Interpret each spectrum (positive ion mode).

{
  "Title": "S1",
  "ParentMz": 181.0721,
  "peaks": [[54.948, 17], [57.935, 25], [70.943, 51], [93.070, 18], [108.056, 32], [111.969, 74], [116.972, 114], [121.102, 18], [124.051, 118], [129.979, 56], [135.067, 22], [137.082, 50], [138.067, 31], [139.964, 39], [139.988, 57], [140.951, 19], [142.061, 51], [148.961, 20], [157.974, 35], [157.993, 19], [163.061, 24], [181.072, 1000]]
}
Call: Neutral losses: H2O to 163.061, HNCO to 138.067, CO2 to 137.082, CH2O2 to 135.067. Ion C7H9N4O2+, likely [M+H]+ of C7H8N4O2; structure open. RT 404 s.

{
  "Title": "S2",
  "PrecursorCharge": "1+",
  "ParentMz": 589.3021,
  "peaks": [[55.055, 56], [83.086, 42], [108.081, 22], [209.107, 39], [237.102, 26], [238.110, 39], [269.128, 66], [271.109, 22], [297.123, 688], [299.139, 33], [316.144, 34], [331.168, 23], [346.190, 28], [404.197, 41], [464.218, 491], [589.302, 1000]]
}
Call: Ion C33H41N4O6+, likely [M+H]+ of C33H40N4O6; structure open. RT 368 s.

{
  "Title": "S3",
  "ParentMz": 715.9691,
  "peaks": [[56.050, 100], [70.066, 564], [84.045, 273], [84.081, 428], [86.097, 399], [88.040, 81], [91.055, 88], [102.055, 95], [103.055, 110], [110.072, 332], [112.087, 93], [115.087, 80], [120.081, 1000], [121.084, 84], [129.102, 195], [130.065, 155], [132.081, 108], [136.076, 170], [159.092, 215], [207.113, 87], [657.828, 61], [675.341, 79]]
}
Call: Low-mass fragments fit 136.076 C8H10NO+, 129.102 C6H13N2O+, 120.081 C8H10N+, 110.072 C5H8N3+, 86.097 C5H12N+, 84.081 C5H10N+, 84.045 C4H6NO+, 70.066 C4H8N+. Possible markers: 136.076 (tyrosine immonium), 120.081 (phenylalanine immonium), 110.072 (histidine immonium). RT 333 s.

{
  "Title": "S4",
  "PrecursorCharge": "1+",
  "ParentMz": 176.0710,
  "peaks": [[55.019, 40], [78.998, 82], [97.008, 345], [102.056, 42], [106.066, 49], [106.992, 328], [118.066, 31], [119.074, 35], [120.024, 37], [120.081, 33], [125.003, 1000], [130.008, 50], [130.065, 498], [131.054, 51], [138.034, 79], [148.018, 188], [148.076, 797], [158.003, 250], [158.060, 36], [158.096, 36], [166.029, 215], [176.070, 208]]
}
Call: Neutral losses: CO to 148.076, CH2O2 to 130.065. Ion formula C10H10NO2+; adduct and structure open. RT 353 s.

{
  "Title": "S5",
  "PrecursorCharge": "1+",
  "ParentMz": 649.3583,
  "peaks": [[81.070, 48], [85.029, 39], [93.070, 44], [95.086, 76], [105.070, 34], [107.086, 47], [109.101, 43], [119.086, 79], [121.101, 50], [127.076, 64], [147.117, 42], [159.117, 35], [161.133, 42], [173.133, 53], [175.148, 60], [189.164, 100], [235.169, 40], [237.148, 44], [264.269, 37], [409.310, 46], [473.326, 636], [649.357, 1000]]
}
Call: Ion C35H53O11+, likely [M+H]+ of C35H52O11; structure open. RT 382 s.

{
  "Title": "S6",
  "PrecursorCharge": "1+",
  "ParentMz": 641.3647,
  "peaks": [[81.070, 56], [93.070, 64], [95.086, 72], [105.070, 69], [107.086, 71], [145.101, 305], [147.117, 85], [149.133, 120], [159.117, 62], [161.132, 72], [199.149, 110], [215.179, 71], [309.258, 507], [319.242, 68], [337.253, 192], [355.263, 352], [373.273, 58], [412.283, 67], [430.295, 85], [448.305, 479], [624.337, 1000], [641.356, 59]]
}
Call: Ion C32H53N2O11+, likely [M+NH4]+ of C32H49NO11; structure open. Class: Steroids and steroid derivatives. RT 366 s.
Chance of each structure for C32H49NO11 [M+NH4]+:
  CC(CCC(=O)NCC(=O)O)C1CCC2C3CCC4CC(OC(=O)C(O)C(O)C(O)C(O)C=O)CCC4(C)C3CC(=O)C12C (in silico), p=8%
  CC(CCC(=O)NCC(=O)O)C1CCC2C3CCC4CC(OC5OC(C(=O)O)C(O)C(O)C5O)CCC4(C)C3CC(=O)C12C (in silico), p=6%
  other, p=86%

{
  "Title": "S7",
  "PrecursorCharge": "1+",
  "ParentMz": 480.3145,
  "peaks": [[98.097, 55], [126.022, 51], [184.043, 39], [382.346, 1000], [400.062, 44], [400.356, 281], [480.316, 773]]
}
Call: Low-mass fragments fit 98.097 C6H12N+. Formula candidates: C27H46NO4S+ 0.42. RT 370 s.

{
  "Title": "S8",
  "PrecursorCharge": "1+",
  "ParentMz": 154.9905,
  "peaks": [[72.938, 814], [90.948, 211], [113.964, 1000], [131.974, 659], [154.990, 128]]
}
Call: Likely inorganic or metal-containing ion. RT 408 s.

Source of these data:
Organism or sample type: Homo sapiens
Study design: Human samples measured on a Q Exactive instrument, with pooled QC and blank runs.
Method: Q Exactive
Project: data grenoble-08-06-2020-blabla
